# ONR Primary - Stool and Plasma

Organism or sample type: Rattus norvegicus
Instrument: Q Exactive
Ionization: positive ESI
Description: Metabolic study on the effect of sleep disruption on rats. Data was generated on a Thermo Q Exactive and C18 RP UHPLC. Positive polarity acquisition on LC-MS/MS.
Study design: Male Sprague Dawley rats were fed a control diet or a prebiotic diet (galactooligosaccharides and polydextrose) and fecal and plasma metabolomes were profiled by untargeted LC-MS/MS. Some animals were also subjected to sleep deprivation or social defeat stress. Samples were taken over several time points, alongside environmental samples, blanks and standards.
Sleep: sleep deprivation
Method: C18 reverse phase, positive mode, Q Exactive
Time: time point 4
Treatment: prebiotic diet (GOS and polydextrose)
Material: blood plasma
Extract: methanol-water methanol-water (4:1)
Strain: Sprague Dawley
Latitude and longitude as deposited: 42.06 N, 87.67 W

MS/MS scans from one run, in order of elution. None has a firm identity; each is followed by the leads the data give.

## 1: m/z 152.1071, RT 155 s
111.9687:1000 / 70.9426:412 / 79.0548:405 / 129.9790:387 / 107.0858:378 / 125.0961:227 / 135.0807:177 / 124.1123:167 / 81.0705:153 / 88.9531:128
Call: The ion is C9H14NO+. Another ion of the same compound would help confirm this. Some main peaks are unassigned, so the spectrum may be mixed.

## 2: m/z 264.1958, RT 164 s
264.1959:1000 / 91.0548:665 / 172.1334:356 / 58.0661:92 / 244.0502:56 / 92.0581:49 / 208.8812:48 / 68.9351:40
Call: Ion C16H26NO2+, likely [M]+ of C16H26NO2; structure open. (p = 0.90).
Assigned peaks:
  m/z 264.1959 C16H26NO2+ precursor
  m/z 172.1334 C9H18NO2+
  m/z 91.0548 C7H7+
  m/z 58.0661 C3H8N+
Candidates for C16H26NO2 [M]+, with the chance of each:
  C[N+](C)(CCCCCCC(=O)O)Cc1ccccc1 (in silico), p=0.18
  none of these, p=0.82

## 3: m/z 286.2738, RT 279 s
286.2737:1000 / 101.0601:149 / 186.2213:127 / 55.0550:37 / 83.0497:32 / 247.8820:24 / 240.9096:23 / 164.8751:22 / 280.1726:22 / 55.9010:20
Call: Ion C17H36NO2+, likely [M]+ of C17H36NO2; structure open. (p = 0.83).
Assigned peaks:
  m/z 286.2737 C17H36NO2+ precursor
  m/z 186.2213 C12H28N+
  m/z 101.0601 C5H9O2+
  m/z 83.0497 C5H7O+
  m/z 55.0550 C4H7+
Candidates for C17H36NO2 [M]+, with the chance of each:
  CCCCCCCCCC[N+](C)(C)CCCCC(=O)O (in silico), p=0.19
  none of these, p=0.81

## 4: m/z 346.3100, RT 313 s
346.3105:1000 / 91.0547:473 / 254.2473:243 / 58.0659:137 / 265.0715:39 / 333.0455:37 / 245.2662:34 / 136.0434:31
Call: Tentatively CC(=O)CCCCCCCCCCCC[N+](C)(C)Cc1ccccc1 or a related isomer (C23H40NO, [M]+). (p = 0.62).
Assigned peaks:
  m/z 346.3105 C23H40NO+ precursor
  m/z 91.0547 C7H7+
  m/z 58.0659 C3H8N+
Candidates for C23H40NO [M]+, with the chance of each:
  CC(=O)CCCCCCCCCCCC[N+](C)(C)Cc1ccccc1, p=0.62
  none of these, p=0.38

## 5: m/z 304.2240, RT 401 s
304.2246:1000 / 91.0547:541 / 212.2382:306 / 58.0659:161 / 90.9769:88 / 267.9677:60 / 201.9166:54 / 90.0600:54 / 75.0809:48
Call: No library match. No confident formula. By mass alone: 91.0547 C7H7+, 75.0809 C4H11O+.

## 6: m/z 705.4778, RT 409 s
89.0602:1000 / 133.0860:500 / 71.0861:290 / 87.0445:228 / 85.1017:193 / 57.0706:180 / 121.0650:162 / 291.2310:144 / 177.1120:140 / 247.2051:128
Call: Tentatively CCCCCCCCCc1ccc(OCCOCCOCCOCCOCCOCCOCCOCCOCCOCCOCCO)cc1 or a related isomer (C37H68O12, [M+H]+). Likely class: Phenol ethers. (p = 0.52).
Assigned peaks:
  m/z 177.1120 C8H17O4+
  m/z 133.0860 C6H13O3+
  m/z 121.0650 C8H9O+
  m/z 89.0602 C4H9O2+
  m/z 87.0445 C4H7O2+
  m/z 85.1017 C6H13+
  m/z 71.0861 C5H11+
  m/z 57.0706 C4H9+
Candidates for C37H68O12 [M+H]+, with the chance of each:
  CCCCCCCCCc1ccc(OCCOCCOCCOCCOCCOCCOCCOCCOCCOCCOCCO)cc1, p=0.30
  none of these, p=0.70

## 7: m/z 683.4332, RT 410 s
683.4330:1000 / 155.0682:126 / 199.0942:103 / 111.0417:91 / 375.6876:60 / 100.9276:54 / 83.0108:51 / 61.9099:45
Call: Tentatively CCCCCCCCCc1ccc(OCCOCCOCCOCCOCCOCCOCCOCCOCCOCCO)cc1 or a related isomer (C35H64O11, [M+Na]+). Another ion of the same compound would help confirm this. (p = 0.52).
Assigned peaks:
  m/z 683.4330 C35H64NaO11+ precursor
  m/z 199.0942 C8H16NaO4+
  m/z 155.0682 C6H12NaO3+
  m/z 111.0417 C4H8NaO2+
  m/z 83.0108 C2H4NaO2+

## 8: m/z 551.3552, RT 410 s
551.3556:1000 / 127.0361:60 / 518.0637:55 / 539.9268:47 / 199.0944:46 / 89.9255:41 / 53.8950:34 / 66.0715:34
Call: The ion is C29H52NaO8+. Another ion of the same compound would help confirm this.
